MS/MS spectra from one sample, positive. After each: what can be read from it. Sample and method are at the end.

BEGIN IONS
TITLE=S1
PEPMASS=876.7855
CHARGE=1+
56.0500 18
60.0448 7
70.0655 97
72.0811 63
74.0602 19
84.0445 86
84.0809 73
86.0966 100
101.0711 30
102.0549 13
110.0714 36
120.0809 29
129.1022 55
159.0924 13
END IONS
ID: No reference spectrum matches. No confident formula. By mass alone: 159.0924 C10H11N2+, 129.1022 C6H13N2O+, 120.0809 C8H10N+, 110.0714 C5H8N3+, 102.0549 C4H8NO2+, 101.0711 C4H9N2O+, 86.0966 C5H12N+, 84.0809 C5H10N+, 84.0445 C4H6NO+, 74.0602 C3H8NO+, 72.0811 C4H10N+, 70.0655 C4H8N+, 60.0448 C2H6NO+, 56.0500 C3H6N+. Possible markers: 120.0809 (phenylalanine immonium), 110.0714 (histidine immonium), 86.0966 (leucine or isoleucine immonium). RT 5.5 min.

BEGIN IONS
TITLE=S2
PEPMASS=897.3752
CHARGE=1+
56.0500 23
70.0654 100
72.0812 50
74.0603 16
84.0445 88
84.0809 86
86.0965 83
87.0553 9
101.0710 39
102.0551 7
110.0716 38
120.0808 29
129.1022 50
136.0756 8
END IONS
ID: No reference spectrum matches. No confident formula. By mass alone: 136.0756 C8H10NO+, 129.1022 C6H13N2O+, 120.0808 C8H10N+, 110.0716 C5H8N3+, 102.0551 C4H8NO2+, 101.0710 C4H9N2O+, 87.0553 C3H7N2O+, 86.0965 C5H12N+, 84.0809 C5H10N+, 84.0445 C4H6NO+, 74.0603 C3H8NO+, 72.0812 C4H10N+, 70.0654 C4H8N+, 56.0500 C3H6N+. Possible markers: 120.0808 (phenylalanine immonium), 110.0716 (histidine immonium), 86.0965 (leucine or isoleucine immonium). RT 5.9 min.

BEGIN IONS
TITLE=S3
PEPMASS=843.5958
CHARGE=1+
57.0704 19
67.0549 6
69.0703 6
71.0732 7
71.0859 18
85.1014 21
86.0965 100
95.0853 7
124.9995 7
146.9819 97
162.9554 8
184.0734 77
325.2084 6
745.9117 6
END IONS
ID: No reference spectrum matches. No confident formula. By mass alone: 95.0853 C7H11+, 86.0965 C5H12N+, 85.1014 C6H13+, 71.0859 C5H11+, 69.0703 C5H9+, 57.0704 C4H9+. RT 7.9 min.

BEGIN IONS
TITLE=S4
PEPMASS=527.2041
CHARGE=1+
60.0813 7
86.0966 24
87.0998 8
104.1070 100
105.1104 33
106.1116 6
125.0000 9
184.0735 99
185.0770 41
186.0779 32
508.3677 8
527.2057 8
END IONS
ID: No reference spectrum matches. No confident formula. By mass alone: 104.1070 C5H14NO+, 86.0966 C5H12N+, 60.0813 C3H10N+. Possible markers: 104.1070 (choline). RT 6.9 min.

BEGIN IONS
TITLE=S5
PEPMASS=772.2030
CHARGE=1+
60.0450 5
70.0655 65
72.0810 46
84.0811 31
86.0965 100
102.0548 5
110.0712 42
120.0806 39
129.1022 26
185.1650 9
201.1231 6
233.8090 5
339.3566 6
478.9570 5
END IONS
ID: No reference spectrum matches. No confident formula. By mass alone: 129.1022 C6H13N2O+, 120.0806 C8H10N+, 110.0712 C5H8N3+, 102.0548 C4H8NO2+, 86.0965 C5H12N+, 84.0811 C5H10N+, 72.0810 C4H10N+, 70.0655 C4H8N+, 60.0450 C2H6NO+. Possible markers: 120.0806 (phenylalanine immonium), 110.0712 (histidine immonium), 86.0965 (leucine or isoleucine immonium). RT 4.6 min.

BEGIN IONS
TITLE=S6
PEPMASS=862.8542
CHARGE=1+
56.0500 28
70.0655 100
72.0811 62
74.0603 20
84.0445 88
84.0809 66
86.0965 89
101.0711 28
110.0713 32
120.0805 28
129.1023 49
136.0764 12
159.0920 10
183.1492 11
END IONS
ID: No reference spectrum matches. No confident formula. By mass alone: 159.0920 C10H11N2+, 136.0764 C8H10NO+, 129.1023 C6H13N2O+, 120.0805 C8H10N+, 110.0713 C5H8N3+, 101.0711 C4H9N2O+, 86.0965 C5H12N+, 84.0809 C5H10N+, 84.0445 C4H6NO+, 74.0603 C3H8NO+, 72.0811 C4H10N+, 70.0655 C4H8N+, 56.0500 C3H6N+. Possible markers: 120.0805 (phenylalanine immonium), 110.0713 (histidine immonium), 86.0965 (leucine or isoleucine immonium). RT 5.5 min.

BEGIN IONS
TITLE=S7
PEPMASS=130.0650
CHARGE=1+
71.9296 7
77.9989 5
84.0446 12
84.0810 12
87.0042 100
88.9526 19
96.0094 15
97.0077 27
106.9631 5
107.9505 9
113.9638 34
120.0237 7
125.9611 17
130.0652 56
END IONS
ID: Best ion formula, uncertain: C9H8N+. May be an in-source fragment. Much of the strong signal is not assigned to this ion. RT 1.0 min.

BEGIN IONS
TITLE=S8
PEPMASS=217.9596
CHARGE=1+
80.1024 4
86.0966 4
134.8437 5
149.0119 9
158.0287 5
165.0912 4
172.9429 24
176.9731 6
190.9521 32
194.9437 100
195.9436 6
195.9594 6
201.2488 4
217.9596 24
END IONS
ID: Reads as inorganic or metal-containing ion. Estimated probability 0.80. RT 2.3 min.

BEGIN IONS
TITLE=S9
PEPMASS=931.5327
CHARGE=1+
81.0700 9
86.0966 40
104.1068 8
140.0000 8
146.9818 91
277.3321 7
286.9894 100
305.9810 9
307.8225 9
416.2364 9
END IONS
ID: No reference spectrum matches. No confident formula. By mass alone: 104.1068 C5H14NO+, 86.0966 C5H12N+, 81.0700 C6H9+. Possible markers: 86.0966 (leucine or isoleucine immonium). RT 8.3 min.

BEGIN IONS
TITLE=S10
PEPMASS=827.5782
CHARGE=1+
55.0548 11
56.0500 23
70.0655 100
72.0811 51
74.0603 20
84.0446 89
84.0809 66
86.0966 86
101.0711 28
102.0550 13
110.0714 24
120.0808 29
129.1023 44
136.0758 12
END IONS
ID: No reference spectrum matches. No confident formula. By mass alone: 136.0758 C8H10NO+, 129.1023 C6H13N2O+, 120.0808 C8H10N+, 110.0714 C5H8N3+, 102.0550 C4H8NO2+, 101.0711 C4H9N2O+, 86.0966 C5H12N+, 84.0809 C5H10N+, 84.0446 C4H6NO+, 74.0603 C3H8NO+, 72.0811 C4H10N+, 70.0655 C4H8N+, 56.0500 C3H6N+, 55.0548 C4H7+. Possible markers: 120.0808 (phenylalanine immonium), 110.0714 (histidine immonium), 86.0966 (leucine or isoleucine immonium). RT 5.3 min.

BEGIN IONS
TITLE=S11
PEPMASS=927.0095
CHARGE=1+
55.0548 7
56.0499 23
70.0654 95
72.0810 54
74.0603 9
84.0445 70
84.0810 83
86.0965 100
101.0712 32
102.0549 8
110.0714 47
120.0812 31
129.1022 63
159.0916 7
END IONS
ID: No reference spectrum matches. No confident formula. By mass alone: 159.0916 C10H11N2+, 129.1022 C6H13N2O+, 120.0812 C8H10N+, 110.0714 C5H8N3+, 102.0549 C4H8NO2+, 101.0712 C4H9N2O+, 86.0965 C5H12N+, 84.0810 C5H10N+, 84.0445 C4H6NO+, 74.0603 C3H8NO+, 72.0810 C4H10N+, 70.0654 C4H8N+, 56.0499 C3H6N+, 55.0548 C4H7+. Possible markers: 120.0812 (phenylalanine immonium), 110.0714 (histidine immonium), 86.0965 (leucine or isoleucine immonium). RT 5.7 min.

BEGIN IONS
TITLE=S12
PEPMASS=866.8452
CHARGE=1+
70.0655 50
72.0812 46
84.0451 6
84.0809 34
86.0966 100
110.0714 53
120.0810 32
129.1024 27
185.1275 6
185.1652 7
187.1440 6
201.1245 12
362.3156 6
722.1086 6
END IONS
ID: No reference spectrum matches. No confident formula. By mass alone: 129.1024 C6H13N2O+, 120.0810 C8H10N+, 110.0714 C5H8N3+, 86.0966 C5H12N+, 84.0809 C5H10N+, 72.0812 C4H10N+, 70.0655 C4H8N+. Possible markers: 120.0810 (phenylalanine immonium), 110.0714 (histidine immonium), 86.0966 (leucine or isoleucine immonium). RT 4.5 min.

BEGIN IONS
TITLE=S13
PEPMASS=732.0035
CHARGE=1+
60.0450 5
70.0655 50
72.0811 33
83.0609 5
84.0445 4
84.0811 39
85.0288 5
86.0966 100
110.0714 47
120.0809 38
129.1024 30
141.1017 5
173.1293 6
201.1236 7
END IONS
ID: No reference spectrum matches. No confident formula. By mass alone: 129.1024 C6H13N2O+, 120.0809 C8H10N+, 110.0714 C5H8N3+, 86.0966 C5H12N+, 84.0811 C5H10N+, 83.0609 C4H7N2+, 72.0811 C4H10N+, 70.0655 C4H8N+. Possible markers: 120.0809 (phenylalanine immonium), 110.0714 (histidine immonium), 86.0966 (leucine or isoleucine immonium). RT 4.5 min.

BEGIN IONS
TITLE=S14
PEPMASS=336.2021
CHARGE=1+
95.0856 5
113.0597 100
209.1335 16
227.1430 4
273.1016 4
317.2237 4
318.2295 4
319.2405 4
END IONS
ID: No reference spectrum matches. Formula candidates: C15H30NO7+ 0.13. By mass alone: 113.0597 C6H9O2+. RT 4.6 min.
